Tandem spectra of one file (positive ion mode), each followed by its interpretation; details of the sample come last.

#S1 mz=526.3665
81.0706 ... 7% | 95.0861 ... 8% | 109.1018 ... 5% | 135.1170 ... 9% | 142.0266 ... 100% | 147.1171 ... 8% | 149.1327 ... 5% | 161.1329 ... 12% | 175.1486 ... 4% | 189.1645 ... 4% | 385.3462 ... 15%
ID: Low-mass fragments fit 161.1329 C12H17+, 149.1327 C11H17+, 147.1171 C11H15+, 135.1170 C10H15+, 109.1018 C8H13+, 95.0861 C7H11+, 81.0706 C6H9+. Tentative formulas, best first: C29H53NO5P+ (100% of fragment height). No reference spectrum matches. RT = 8.5 min

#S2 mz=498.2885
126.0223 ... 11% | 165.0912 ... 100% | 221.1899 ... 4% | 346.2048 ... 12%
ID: Ion C26H44NO6S+, likely [M+H]+ of C26H43NO6S; structure open. Likely class: Prenol lipids. (p = 0.85). RT = 8.5 min.
Peak assignments: 126.0223: C2H8NO3S+; 165.0912: C10H13O2+; 221.1899: C15H25O+; 346.2048: C17H32NO4S+
Structure candidates for C26H43NO6S [M+H]+, most likely first: Cc1c(C)c2c(c(C)c1O)CCC(C)(CCCC(C)CCCC(C)C(=O)NCCS(=O)(=O)O)O2 (in silico) 0.16; none of these 0.84

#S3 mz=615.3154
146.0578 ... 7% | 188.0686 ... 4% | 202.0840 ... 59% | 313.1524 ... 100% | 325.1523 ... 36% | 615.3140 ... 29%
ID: [M+Na]+ of C33H44N4O6, probably Urobilinogen, CCC1=C(C)C(Cc2[nH]c(Cc3[nH]c(CC4NC(=O)C(C)=C4CC)c(C)c3CCC(=O)O)c(CCC(=O)O)c2C)NC1=O. Likely class: Tetrapyrroles and derivatives. (p = 0.74). RT = 7.9 min.
Peak assignments: 146.0578: C7H9NNaO+; 188.0686: C9H11NNaO2+; 202.0840: C10H13NNaO2+; 615.3140: C33H44N4NaO6+ (precursor)
Structure candidates for C33H44N4O6 [M+Na]+, most likely first: Urobilinogen, CCC1=C(C)C(Cc2[nH]c(Cc3[nH]c(CC4NC(=O)C(C)=C4CC)c(C)c3CCC(=O)O)c(CCC(=O)O)c2C)NC1=O 0.74; CCC1=C(C)C(Cc2[nH]c(Cc3[nH]c(CC4NC(=O)C(CC)=C4C)c(C)c3CCC(=O)O)c(CCC(=O)O)c2C)NC1=O 0.08; none of these 0.18

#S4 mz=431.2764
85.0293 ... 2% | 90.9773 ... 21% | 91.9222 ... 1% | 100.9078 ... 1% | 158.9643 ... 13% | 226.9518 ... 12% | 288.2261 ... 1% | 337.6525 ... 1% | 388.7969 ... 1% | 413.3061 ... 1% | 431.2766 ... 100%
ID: Best ion formula, uncertain: C24H40NaO5+. This ion alone may not settle the call. RT = 7.6 min

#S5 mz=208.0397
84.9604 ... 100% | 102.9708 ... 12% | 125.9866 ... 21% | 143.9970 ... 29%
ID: Likely calcium adduct ion: CaC7H10N3O2+. (p = 0.80). RT = 8.3 min

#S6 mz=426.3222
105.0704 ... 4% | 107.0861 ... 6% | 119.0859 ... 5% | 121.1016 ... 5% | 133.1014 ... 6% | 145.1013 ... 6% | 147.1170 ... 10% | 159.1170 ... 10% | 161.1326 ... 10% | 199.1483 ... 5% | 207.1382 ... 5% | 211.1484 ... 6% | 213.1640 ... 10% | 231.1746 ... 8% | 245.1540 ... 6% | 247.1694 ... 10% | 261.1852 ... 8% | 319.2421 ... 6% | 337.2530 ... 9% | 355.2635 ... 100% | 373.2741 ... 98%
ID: [M+NH4]+ of C24H40O5, probably Muricholic acid, CC(CCC(=O)O)C1CCC2C3C(O)C(O)C4CC(O)CCC4(C)C3CCC12C. Likely class: Steroids and steroid derivatives. (p = 0.71). RT = 7.5 min.
Peak assignments: 105.0704: C8H9+; 107.0861: C8H11+; 119.0859: C9H11+; 121.1016: C9H13+; 133.1014: C10H13+; 145.1013: C11H13+; 147.1170: C11H15+; 159.1170: C12H15+; 161.1326: C12H17+; 199.1483: C15H19+; 207.1382: C13H19O2+; 211.1484: C16H19+; 213.1640: C16H21+; 231.1746: C16H23O+; 337.2530: C24H33O+ loss of H11NO4; 355.2635: C24H35O2+ loss of H9NO3; 373.2741: C24H37O3+ loss of 2 H2O + NH3
Structure candidates for C24H40O5 [M+NH4]+, most likely first: Muricholic acid, CC(CCC(=O)O)C1CCC2C3C(O)C(O)C4CC(O)CCC4(C)C3CCC12C 0.71; CC(CCC(=O)O)C1CCC2C3C(O)CC4CC(O)CCC4(C)C3C(O)CC12C 0.05; none of these 0.24

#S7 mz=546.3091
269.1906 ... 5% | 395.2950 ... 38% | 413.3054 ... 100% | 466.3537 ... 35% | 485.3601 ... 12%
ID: Best ion formula, uncertain: C27H48NO8S+. RT = 7.6 min

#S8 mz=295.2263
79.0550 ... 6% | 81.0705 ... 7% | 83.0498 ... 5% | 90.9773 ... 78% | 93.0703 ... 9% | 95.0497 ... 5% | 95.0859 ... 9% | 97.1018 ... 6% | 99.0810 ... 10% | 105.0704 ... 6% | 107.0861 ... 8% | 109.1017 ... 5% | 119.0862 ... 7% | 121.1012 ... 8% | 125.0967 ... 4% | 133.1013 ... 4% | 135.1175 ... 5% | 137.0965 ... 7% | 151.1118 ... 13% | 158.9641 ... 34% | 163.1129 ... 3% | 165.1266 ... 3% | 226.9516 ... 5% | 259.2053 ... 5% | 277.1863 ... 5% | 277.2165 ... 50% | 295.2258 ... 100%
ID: The ion is C18H31O3+. RT = 7.9 min

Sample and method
Species: Mus musculus
Acquired on: Q Exactive
Run details: method: C18 reverse phase, positive ESI, Q Exactive; extract: methanol-water (4:1); time: day 75; treatment: iron-deficient diet; material: feces; health: healthy
Data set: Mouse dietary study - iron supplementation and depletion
Keywords: Dietary study, iron, metals
